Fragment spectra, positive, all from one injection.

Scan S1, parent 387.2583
86.096	73	C5H12N+
116.072	33
120.079	35	C8H10N+
132.080	47	C9H10N+
143.117	71	C7H15N2O+
159.089	42
171.110	72
182.079	32	C9H12NO3+
185.128	49	C9H17N2O2+
215.136	40
217.153	100	C10H21N2O3+
270.179	83	C13H24N3O3+
296.161	54
387.258	63	C18H35N4O5+ (precursor)
ID: Likely formula C18H34N4O5 ([M+H]+, ion C18H35N4O5+). This scan alone may not settle the call. Observed at 140 s.

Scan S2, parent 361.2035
86.096	47	C5H12N+
120.080	48	C8H10N+
175.118	10	C6H15N4O2+
213.159	11	C11H21N2O2+
215.137	12	C10H19N2O3+
221.126	100	C12H17N2O2+
229.117	41	C10H17N2O4+
243.133	31	C11H19N2O4+
249.122	41	C13H17N2O3+
310.678	11
345.223	11
359.175	10
359.227	12
361.203	71	C15H29N4O6+ (precursor)
ID: Tentative composition C15H29N4O6+. This ion alone may not settle the call. Observed at 141 s.

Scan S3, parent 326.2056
84.081	10	C5H10N+
86.097	100	C5H12N+
87.100	7
120.080	50	C8H10N+
129.102	16	C6H13N2O+
130.086	18	C6H12NO2+
147.112	16	C6H15N2O2+
191.116	10	C11H15N2O+
199.179	68	C11H23N2O+
200.181	10
204.132	37	C8H18N3O3+
227.172	38	C12H23N2O2+
275.167	23
326.203	10	C16H28N3O4+ (precursor)
ID: Likely formula C16H27N3O4 ([M+H]+, ion C16H28N3O4+). This scan alone may not settle the call. Observed at 154 s.

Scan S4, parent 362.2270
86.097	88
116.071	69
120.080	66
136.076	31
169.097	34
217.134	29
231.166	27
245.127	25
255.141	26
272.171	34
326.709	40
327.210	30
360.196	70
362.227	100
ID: Fragments with one fitting formula: 116.071 C5H10NO2+, 86.097 C5H12N+. Possible markers: 86.097 (leucine or isoleucine immonium). Observed at 147 s.

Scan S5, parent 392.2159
86.098	44	C5H12N+
104.051	18	C7H6N+
116.070	39	C5H10NO2+
120.080	25	C8H10N+
127.085	16	C6H11N2O+
197.124	20
201.124	17	C9H17N2O3+
229.119	48	C10H17N2O4+
229.154	31	C11H21N2O3+
243.132	27	C11H19N2O4+
261.088	32	C13H13N2O4+
261.118	21
279.132	47	C14H19N2O4+
392.219	100	C20H30N3O5+ (precursor)
ID: Likely formula C20H29N3O5 ([M+H]+, ion C20H30N3O5+). This scan alone may not settle the call. Observed at 150 s.
Candidates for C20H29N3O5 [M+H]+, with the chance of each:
  Tyr-Pro-Ile, CCC(C)C(NC(=O)C1CCCN1C(=O)C(N)Cc1ccc(O)cc1)C(=O)O: 0.17
  Tyr-Pro-Leu, CC(C)CC(NC(=O)C1CCCN1C(=O)C(N)Cc1ccc(O)cc1)C(=O)O: 0.05
  Leu-Tyr-Pro, CC(C)CC(N)C(=O)NC(Cc1ccc(O)cc1)C(=O)N1CCCC1C(=O)O: 0.04
  Tyr-Leu-Pro, CC(C)CC(NC(=O)C(N)Cc1ccc(O)cc1)C(=O)N1CCCC1C(=O)O: 0.03
  Ile-Tyr-Pro, CCC(C)C(N)C(=O)NC(Cc1ccc(O)cc1)C(=O)N1CCCC1C(=O)O: 0.03
  not listed: 0.68

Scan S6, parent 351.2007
86.096	15	C5H12N+
116.069	4
120.081	11	C8H10N+
123.055	44	C6H7N2O+
220.106	4	C11H14N3O2+
227.171	5
229.154	52	C11H21N2O3+
230.158	5
236.138	6	C12H18N3O2+
238.119	7	C11H16N3O3+
349.146	8
349.185	4
349.655	4
351.200	100	C17H27N4O4+ (precursor)
ID: Likely formula C17H26N4O4 ([M+H]+, ion C17H27N4O4+). Likely class: Carboxylic acids and derivatives. Observed at 151 s.

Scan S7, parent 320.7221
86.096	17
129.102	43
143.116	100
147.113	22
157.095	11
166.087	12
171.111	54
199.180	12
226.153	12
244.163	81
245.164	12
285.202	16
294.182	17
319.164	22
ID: Fragments with one fitting formula: 86.096 C5H12N+. Possible markers: 86.096 (leucine or isoleucine immonium). Observed at 149 s.

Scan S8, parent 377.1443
86.097	5	C5H12N+
104.053	2
116.070	3	C5H10NO2+
147.114	2	C6H15N2O2+
172.087	6	C10H10N3+
175.119	2	C6H15N4O2+
198.064	2	C11H8N3O+
205.117	4
243.086	26
244.090	3
374.712	2
375.179	2
375.213	3
377.144	100	C17H21N4O6+ (precursor)
ID: Tentatively Riboflavin, Cc1cc2nc3c(=O)[nH]c(=O)nc-3n(CC(O)C(O)C(O)CO)c2cc1C (C17H20N4O6, [M+H]+). Likely class: Pteridines and derivatives. Observed at 144 s.
Candidates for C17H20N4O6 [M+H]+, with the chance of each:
  Riboflavin, Cc1cc2nc3c(=O)[nH]c(=O)nc-3n(CC(O)C(O)C(O)CO)c2cc1C: 0.61
  Cc1cc2nc(-c3nnco3)c(=O)n(CC(O)C(O)C(O)CO)c2cc1C: 0.10
  Cc1cc2nc3[nH]c(=O)n(CC(O)C(O)C(O)CO)c(=O)c3nc2cc1C: 0.09
  Cc1cccc2c1nc1c(=O)n(C)c(=O)nc-1n2CC(O)C(O)C(O)CO: 0.07
  not listed: 0.13

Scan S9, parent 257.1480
94.070	7
98.060	48	C5H8NO+
110.073	9
120.079	7	C8H10N+
126.053	97
127.052	8	C10H7+
158.089	9
175.117	8
196.093	7
211.142	100	C11H19N2O2+
229.154	8	C11H21N2O3+
239.140	17	C12H19N2O3+
249.035	8
257.148	58	C12H21N2O4+ (precursor)
ID: Likely formula C12H20N2O4 ([M+H]+, ion C12H21N2O4+). Likely class: Carboxylic acids and derivatives. Observed at 152 s.
Candidates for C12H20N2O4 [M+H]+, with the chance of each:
  CCC(C)C(NC(=O)C1CCCN1C=O)C(=O)O (in silico): 0.09
  CCC(C)C(NC(=O)CN1CCCC1=O)C(=O)O: 0.07
  CCC(C)C(NC(=O)C1CCC(=O)N1C)C(=O)O: 0.05
  CC(C)CC(NC(=O)C1CCCN1C=O)C(=O)O (in silico): 0.03
  not listed: 0.76

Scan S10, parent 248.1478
86.097	5	C5H12N+
100.039	4	C4H6NO2+
102.054	4	C4H8NO2+
118.085	71	C5H12NO2+
119.089	3
120.083	4
143.086	4
160.130	9
168.147	3
173.128	5
184.095	10	C9H14NO3+
202.106	21	C9H16NO4+
230.138	15	C11H20NO4+
248.147	100	C11H22NO5+ (precursor)
ID: Tentatively CCOC(=O)CCNC(=O)C(O)C(C)(C)CO (C11H21NO5, [M+H]+). Likely class: Carboxylic acids and derivatives. Observed at 155 s.
Candidates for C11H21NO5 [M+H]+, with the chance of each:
  CCOC(=O)CCNC(=O)C(O)C(C)(C)CO: 0.61
  not listed: 0.39

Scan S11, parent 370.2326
86.096	50	C5H12N+
110.068	12
116.070	25	C5H10NO2+
120.081	30	C8H10N+
129.102	16	C6H13N2O+
175.122	14	C11H15N2+
181.102	15	C14H13+
197.126	15	C10H17N2O2+
213.129	12
229.119	16
314.130	11
359.185	12
368.222	16
370.233	100	C18H32N3O5+ (precursor)
ID: Tentative composition C18H32N3O5+. This scan alone may not settle the call. Observed at 149 s.

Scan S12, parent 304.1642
84.083	50
86.097	100	C5H12N+
116.070	50	C5H10NO2+
120.077	52	C3H10N3O2+
132.102	35	C6H14NO2+
136.075	59	C8H10NO+
146.060	43	C9H8NO+
147.111	33	C6H15N2O2+
159.089	36	C10H11N2+
188.072	65
243.062	30
287.136	63	C16H19N2O3+
288.141	31
304.161	53	C16H22N3O3+ (precursor)
ID: Tentative composition C16H22N3O3+. Observed at 143 s.
Candidates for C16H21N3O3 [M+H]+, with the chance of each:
  Val-trp, CC(C)C(N)C(=O)NC(Cc1c[nH]c2ccccc12)C(=O)O: 0.19
  not listed: 0.81

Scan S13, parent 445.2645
86.096	100	C5H12N+
116.070	40	C5H10NO2+
120.078	29
129.101	22	C6H13N2O+
136.075	27	C8H10NO+
187.105	34
203.137	66	C9H19N2O3+
215.140	77	C10H19N2O3+
229.150	24
243.130	46	C6H19N4O6+
244.130	23
356.217	22	C17H30N3O5+
443.241	37
445.263	73	C20H37N4O7+ (precursor)
ID: Likely formula C20H36N4O7 ([M+H]+, ion C20H37N4O7+). Observed at 152 s.

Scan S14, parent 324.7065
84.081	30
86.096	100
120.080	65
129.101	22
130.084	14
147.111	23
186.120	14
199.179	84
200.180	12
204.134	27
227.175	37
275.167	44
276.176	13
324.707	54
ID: Fragments with one fitting formula: 86.096 C5H12N+, 84.081 C5H10N+. Possible markers: 86.096 (leucine or isoleucine immonium), 84.081 (lysine or pipecolate immonium). Observed at 155 s.

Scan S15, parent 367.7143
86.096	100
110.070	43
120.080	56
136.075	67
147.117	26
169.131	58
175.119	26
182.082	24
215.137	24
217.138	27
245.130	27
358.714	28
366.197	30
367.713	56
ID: Fragments with one fitting formula: 86.096 C5H12N+. Possible markers: 86.096 (leucine or isoleucine immonium). Observed at 143 s.

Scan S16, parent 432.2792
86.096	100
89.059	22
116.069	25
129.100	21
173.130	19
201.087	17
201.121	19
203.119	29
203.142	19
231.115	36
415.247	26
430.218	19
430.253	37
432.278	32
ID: The ion is C18H42NO10+. This scan alone may not settle the call. Observed at 155 s.

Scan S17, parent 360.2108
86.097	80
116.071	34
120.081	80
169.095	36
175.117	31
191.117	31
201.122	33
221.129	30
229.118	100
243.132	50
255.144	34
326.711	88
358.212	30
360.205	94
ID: Fragments with one fitting formula: 120.081 C8H10N+, 116.071 C5H10NO2+, 86.097 C5H12N+. Possible markers: 120.081 (phenylalanine immonium), 86.097 (leucine or isoleucine immonium). Observed at 144 s.

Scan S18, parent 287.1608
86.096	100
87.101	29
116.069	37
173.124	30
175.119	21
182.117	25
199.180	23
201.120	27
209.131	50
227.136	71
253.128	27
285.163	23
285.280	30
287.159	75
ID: Fragments with one fitting formula: 116.069 C5H10NO2+, 86.096 C5H12N+. Possible markers: 86.096 (leucine or isoleucine immonium). Observed at 150 s.

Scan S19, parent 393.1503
86.097	11	C5H12N+
120.080	10	C8H10N+
166.060	12	C7H8N3O2+
216.086	74
217.089	8
240.087	35
241.093	7
245.113	13
246.098	14
300.108	54	C14H14N5O3+
301.112	8
361.125	7	C15H17N6O5+
375.139	6	C16H19N6O5+
393.150	100	C16H21N6O6+ (precursor)
ID: Tentatively COC(=O)NC(C(=O)OC)C(O)Cc1c(C)nc2n(C)c3nc[nH]c3c(=O)n12 (C16H20N6O6, [M+H]+). Observed at 143 s.
Candidates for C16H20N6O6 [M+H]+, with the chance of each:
  COC(=O)NC(C(=O)OC)C(O)Cc1c(C)nc2n(C)c3nc[nH]c3c(=O)n12: 0.62
  COC(=O)NC(CC(O)c1c(C)nc2n(C)c3nc[nH]c3c(=O)n12)C(=O)OC (in silico): 0.03
  not listed: 0.35

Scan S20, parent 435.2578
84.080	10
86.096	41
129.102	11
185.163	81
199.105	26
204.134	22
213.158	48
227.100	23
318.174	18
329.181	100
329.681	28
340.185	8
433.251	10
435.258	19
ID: Fragments with one fitting formula: 86.096 C5H12N+, 84.080 C5H10N+. Possible markers: 86.096 (leucine or isoleucine immonium). Observed at 146 s.

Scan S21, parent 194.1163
120.080	100	C8H10N+ phenylalanine immonium
121.084	7
194.117	80	C11H16NO2+ (precursor)
ID: Likely Ethyl L-phenylalanate, CCOC(=O)C(N)Cc1ccccc1 (C11H15NO2, [M+H]+). Likely class: Carboxylic acids and derivatives. Observed at 149 s.
Candidates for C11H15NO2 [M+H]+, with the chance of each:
  Ethyl L-phenylalanate, CCOC(=O)C(N)Cc1ccccc1: 0.80
  not listed: 0.20

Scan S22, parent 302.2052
86.096	48	C5H12N+
116.071	22	C5H10NO2+
120.082	30	C8H10N+
123.116	15	C9H15+
132.103	25	C6H14NO2+
143.116	81	C7H15N2O+
145.047	14
171.111	69	C8H15N2O2+
193.138	69
202.106	22	C9H16NO4+
216.119	21
300.198	100
300.699	64
302.204	24	C14H28N3O4+ (precursor)
ID: Likely formula C14H27N3O4 ([M+H]+, ion C14H28N3O4+). Observed at 151 s.

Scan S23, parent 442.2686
86.096	47	C5H12N+
116.069	23	C5H10NO2+
120.080	14	C8H10N+
129.101	13	C6H13N2O+
183.147	14
185.163	16	C10H21N2O+
197.130	13	C15H17+
200.139	25	C9H18N3O2+
213.121	100
215.137	26	C10H19N2O3+
228.135	22
229.152	40
230.113	31	C9H16N3O4+
442.265	41	C20H36N5O6+ (precursor)
ID: Tentative composition C20H36N5O6+. This scan alone may not settle the call. Observed at 149 s.

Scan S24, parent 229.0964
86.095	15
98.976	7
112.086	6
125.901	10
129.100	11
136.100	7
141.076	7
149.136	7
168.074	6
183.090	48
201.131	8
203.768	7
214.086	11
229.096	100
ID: Tentative composition C13H13N2O2+. Observed at 141 s.

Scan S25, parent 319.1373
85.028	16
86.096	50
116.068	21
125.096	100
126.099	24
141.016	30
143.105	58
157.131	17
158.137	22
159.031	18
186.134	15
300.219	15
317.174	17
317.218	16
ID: Losses from the precursor: C6H8O6 to 143.105. Fragments with one fitting formula: 86.096 C5H12N+. Possible markers: 86.096 (leucine or isoleucine immonium). Observed at 153 s.

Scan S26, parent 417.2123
86.097	7	C5H12N+
116.069	11	C5H10NO2+
120.079	24	C8H10N+
127.085	7	C6H11N2O+
136.079	5
155.081	8	C7H11N2O2+
173.091	34	C7H13N2O3+
217.130	19
245.127	15	C14H17N2O2+
270.144	32	C12H20N3O4+
271.144	5	C16H19N2O2+
302.148	10	C16H20N3O3+
415.245	6
417.213	100	C21H29N4O5+ (precursor)
ID: [M+H]+ of C21H28N4O5; probably NC(Cc1ccccc1)C(=O)N1CCCC1C(=O)NCC(=O)N1CCCC1C(=O)O or a near isomer. Likely class: Polypeptides. Observed at 144 s.
Candidates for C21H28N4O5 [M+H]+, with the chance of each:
  NC(Cc1ccccc1)C(=O)N1CCCC1C(=O)NCC(=O)N1CCCC1C(=O)O: 0.72
  not listed: 0.28

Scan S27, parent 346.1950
84.080	25	C5H10N+
86.096	38	C5H12N+
116.070	42	C5H10NO2+
129.102	31	C6H13N2O+
132.102	24	C6H14NO2+
201.124	67	C9H17N2O3+
203.118	42	C12H15N2O+
215.102	26	C9H15N2O4+
229.121	33
231.116	48
244.162	26	C11H22N3O3+
267.204	100
344.225	25
346.198	50	C15H28N3O6+ (precursor)
ID: Likely formula C15H27N3O6 ([M+H]+, ion C15H28N3O6+). This scan alone may not settle the call. Observed at 140 s.

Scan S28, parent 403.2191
86.097	65	C5H12N+
104.053	17
116.067	25
120.079	22	C8H10N+
129.102	19	C6H13N2O+
136.076	35	C8H10NO+
172.073	21
175.114	18
183.147	25	C10H19N2O+
211.138	20	C6H19N4O4+
347.220	21	C16H31N2O6+
347.717	19
401.245	18
403.219	100	C17H31N4O7+ (precursor)
ID: Tentative composition C17H31N4O7+. The call may need more than this one scan. Observed at 140 s.

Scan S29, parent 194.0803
76.040	88	C2H6NO2+
86.093	12
91.053	66	C7H7+
112.086	5
117.092	5
120.077	7
135.040	11
139.070	5
145.100	6
148.071	15
171.983	8
173.036	8
175.113	12
194.080	100	C10H12NO3+ (precursor)
ID: Tentatively Phenylacetylglycine, O=C(O)CNC(=O)Cc1ccccc1 (C10H11NO3, [M+H]+). This scan alone may not settle the call. Observed at 141 s.
Candidates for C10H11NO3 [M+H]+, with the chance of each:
  Phenylacetylglycine, O=C(O)CNC(=O)Cc1ccccc1: 0.54
  not listed: 0.46

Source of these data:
Sample origin: Mus musculus
Acquired on: maXis
Study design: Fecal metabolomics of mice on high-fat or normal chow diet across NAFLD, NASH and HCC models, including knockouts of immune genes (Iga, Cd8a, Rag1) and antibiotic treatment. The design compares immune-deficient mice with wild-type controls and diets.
Strain: C57Bl/6
Treatment: high-fat diet
Genotype: wild type
Method: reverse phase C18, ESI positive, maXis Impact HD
Time: 11 months
Health: NASH, obesity, HCC
Extract: ethanol-water (9:1)
Antibiotics: none
Material: feces
Study: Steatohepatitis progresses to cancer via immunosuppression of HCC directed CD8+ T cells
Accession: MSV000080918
